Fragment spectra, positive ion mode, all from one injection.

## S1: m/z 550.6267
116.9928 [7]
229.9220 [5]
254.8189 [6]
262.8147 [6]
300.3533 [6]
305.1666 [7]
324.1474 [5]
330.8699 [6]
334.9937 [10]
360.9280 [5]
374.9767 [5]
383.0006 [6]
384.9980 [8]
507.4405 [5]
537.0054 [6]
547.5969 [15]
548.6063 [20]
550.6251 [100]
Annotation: Ion formula probably C38H80N+. tR 590 s.

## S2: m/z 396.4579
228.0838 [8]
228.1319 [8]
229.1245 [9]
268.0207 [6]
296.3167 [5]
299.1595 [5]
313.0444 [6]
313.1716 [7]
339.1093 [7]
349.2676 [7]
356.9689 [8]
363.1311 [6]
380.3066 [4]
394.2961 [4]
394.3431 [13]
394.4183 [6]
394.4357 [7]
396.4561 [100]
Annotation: Ion formula probably C27H58N+. A better scan would help confirm this. tR 571 s.

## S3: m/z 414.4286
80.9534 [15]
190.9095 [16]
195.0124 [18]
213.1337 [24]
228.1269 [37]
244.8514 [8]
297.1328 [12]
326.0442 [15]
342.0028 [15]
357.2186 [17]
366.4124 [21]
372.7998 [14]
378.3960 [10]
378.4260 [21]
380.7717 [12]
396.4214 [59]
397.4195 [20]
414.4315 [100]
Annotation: Ion formula probably C26H56NO2+. A better scan would help confirm this. Much of the strong signal is not assigned to this ion. tR 588 s.

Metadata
Organism: Homo sapiens
MS platform: maXis
Preparation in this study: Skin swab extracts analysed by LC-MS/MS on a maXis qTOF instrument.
Sample: material: skin swab extract
Study: skin swabs
Keywords: skin swabs, lesions
